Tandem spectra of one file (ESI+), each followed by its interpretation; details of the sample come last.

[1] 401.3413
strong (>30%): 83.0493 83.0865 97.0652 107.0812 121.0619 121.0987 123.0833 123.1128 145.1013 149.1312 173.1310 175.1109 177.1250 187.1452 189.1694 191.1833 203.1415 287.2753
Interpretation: Ion formula probably C27H45O2+. Some main peaks are unassigned, so the spectrum may be mixed. Elutes at 3.2 min.

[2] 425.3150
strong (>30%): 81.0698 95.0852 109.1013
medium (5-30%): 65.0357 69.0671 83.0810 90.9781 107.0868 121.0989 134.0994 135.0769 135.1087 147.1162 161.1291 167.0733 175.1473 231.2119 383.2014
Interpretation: Fragments with one fitting formula: 147.1162 C11H15+, 109.1013 C8H13+, 95.0852 C7H11+, 81.0698 C6H9+. Elutes at 3.3 min.

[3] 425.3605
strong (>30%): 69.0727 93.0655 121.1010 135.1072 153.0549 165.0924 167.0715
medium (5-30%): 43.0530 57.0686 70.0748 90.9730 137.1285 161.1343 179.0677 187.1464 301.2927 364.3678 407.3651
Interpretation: Fragments with one fitting formula: 153.0549 C8H9O3+, 121.1010 C9H13+. Elutes at 3.3 min.

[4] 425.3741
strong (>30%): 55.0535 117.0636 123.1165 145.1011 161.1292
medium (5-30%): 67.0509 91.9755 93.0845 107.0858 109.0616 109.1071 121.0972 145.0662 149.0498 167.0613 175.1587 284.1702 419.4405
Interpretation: Formula candidates: C25H49N2O3+, score 0.45. Fragments with one fitting formula: 145.1011 C11H13+, 123.1165 C9H15+, 107.0858 C8H11+, 55.0535 C4H7+. Elutes at 3.3 min.

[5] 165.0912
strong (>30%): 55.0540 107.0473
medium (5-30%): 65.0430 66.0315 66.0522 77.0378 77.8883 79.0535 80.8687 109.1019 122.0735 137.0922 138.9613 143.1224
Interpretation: Likely formula C10H12O2 ([M+H]+, ion C10H13O2+). Elutes at 3.4 min.

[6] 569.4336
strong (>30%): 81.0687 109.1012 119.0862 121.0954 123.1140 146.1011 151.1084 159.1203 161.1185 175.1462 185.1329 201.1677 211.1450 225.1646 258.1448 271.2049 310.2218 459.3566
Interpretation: Fragments with one fitting formula: 119.0862 C9H11+, 109.1012 C8H13+. Elutes at 3.4 min.

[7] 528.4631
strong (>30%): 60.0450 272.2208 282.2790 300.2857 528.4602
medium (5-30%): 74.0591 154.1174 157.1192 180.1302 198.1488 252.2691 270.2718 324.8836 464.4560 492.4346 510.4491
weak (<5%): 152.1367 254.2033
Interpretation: A weak lead: Cer 31:1;O4, C31H61NO5, [M+H]+. Elutes at 3.7 min.

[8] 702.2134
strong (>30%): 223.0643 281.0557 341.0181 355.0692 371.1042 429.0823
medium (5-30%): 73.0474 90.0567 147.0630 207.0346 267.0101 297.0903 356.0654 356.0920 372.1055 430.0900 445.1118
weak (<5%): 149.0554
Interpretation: Reads as siloxane background ion. Elutes at 3.7 min.

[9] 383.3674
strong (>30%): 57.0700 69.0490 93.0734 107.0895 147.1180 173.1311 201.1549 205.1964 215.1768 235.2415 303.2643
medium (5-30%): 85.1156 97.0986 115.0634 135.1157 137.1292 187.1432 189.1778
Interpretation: Ion formula probably C28H47+. Some main peaks are unassigned, so the spectrum may be mixed. Elutes at 3.9 min.

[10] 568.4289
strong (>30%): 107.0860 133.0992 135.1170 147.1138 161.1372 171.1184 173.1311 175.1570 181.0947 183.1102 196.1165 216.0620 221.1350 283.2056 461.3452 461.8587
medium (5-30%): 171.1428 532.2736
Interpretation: Fragments with one fitting formula: 135.1170 C10H15+, 107.0860 C8H11+. Elutes at 4.0 min.

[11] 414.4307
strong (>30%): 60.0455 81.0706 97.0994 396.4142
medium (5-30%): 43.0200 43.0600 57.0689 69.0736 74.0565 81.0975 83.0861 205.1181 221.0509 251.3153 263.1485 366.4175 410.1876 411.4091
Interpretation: Fragments with one fitting formula: 83.0861 C6H11+, 81.0706 C6H9+, 57.0689 C4H9+. Elutes at 4.1 min.

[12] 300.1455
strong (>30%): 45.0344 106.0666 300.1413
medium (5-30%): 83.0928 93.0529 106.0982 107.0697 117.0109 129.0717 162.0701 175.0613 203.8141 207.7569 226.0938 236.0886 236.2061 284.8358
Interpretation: Fragments with one fitting formula: 106.0982 C3H12N3O+, 45.0344 C2H5O+. Elutes at 4.1 min.

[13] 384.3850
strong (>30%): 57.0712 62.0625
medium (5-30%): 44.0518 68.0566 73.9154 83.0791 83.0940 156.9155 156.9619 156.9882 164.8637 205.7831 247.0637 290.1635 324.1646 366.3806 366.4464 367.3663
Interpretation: Ion formula probably C24H50NO2+. Some main peaks are unassigned, so the spectrum may be mixed. Elutes at 4.1 min.

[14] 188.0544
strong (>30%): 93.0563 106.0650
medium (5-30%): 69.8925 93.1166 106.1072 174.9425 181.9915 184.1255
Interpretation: Formula candidates: C7H10NO5+, score 0.25. Elutes at 4.2 min.

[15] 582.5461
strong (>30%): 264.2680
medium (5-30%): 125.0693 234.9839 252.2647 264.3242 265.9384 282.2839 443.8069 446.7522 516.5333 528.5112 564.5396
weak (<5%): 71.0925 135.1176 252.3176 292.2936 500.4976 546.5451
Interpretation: Likely the lipid Cer 36:1;O3 (C36H71NO4, [M+H]+). Elutes at 4.3 min.

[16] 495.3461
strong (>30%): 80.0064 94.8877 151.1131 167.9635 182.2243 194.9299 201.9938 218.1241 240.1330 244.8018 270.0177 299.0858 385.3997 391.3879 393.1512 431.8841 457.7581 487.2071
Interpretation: Ion formula probably C27H52KO5+. Another ion of the same compound would help confirm this. Some main peaks are unassigned, so the spectrum may be mixed. Elutes at 4.3 min.

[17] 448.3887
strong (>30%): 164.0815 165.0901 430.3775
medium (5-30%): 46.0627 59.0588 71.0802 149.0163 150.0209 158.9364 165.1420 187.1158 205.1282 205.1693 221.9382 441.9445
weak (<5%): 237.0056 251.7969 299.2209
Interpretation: Formula candidates: C27H50N3O2+, score 0.74. If right, neutral C27H49N3O2, [M+H]+. Neutral losses: H2O to 430.3775. Elutes at 4.3 min.

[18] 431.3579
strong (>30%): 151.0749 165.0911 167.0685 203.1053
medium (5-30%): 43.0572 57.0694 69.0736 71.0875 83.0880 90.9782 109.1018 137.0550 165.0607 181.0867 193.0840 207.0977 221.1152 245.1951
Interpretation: Fragments with one fitting formula: 109.1018 C8H13+, 57.0694 C4H9+. Elutes at 4.4 min.

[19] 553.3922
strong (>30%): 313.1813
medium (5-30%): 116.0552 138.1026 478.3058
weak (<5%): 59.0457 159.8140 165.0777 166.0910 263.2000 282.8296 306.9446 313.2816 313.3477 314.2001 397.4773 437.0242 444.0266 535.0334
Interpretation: Tentatively CCCCCCCCCCCCOC(=O)CCSCCC(=O)OCCCCCCC(O)CCCCC or a related isomer (C30H58O5S, [M+Na]+). Another ion of the same compound would help confirm this. Elutes at 4.5 min.

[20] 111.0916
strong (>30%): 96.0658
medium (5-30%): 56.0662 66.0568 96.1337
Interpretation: Ion formula probably C6H11N2+. Some main peaks are unassigned, so the spectrum may be mixed. Elutes at 4.6 min.

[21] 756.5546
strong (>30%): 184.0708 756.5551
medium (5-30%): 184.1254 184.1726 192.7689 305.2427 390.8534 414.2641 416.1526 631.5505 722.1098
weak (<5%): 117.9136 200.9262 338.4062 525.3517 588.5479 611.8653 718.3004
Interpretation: Ion formula probably C42H79NO8P+. Elutes at 4.6 min.

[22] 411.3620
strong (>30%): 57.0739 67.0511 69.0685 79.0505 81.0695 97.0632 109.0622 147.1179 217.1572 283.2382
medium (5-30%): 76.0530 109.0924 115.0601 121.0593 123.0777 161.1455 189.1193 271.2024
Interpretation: Ion formula probably C29H47O+. Another ion of the same compound would help confirm this. Some main peaks are unassigned, so the spectrum may be mixed. Elutes at 4.7 min.

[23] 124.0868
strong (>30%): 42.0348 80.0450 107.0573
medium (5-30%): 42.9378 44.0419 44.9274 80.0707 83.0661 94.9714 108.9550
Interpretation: Ion formula probably C6H10N3+. This spectrum alone may not be enough to confirm it. Elutes at 4.7 min.

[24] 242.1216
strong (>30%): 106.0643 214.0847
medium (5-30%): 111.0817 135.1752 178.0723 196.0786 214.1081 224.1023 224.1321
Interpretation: Neutral losses: C2H6O to 196.0786. Fragments with one fitting formula: 106.0643 C7H8N+. Elutes at 4.7 min.

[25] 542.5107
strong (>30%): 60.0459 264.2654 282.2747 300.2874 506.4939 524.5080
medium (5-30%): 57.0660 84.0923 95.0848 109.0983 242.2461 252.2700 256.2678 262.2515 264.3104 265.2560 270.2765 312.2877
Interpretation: Fragments with one fitting formula: 95.0848 C7H11+. Elutes at 4.9 min.

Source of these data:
Species: Canis lupus familiaris
Run details: material: colon contents (pooled); method: LC-QTOF CSH column, positive mode, MS/MS
Study: Metabolomics Workbench ST000328 - GNPS - Primary metabolites at different points along dog gastrointestinal tract (CSH chromatography)
MassIVE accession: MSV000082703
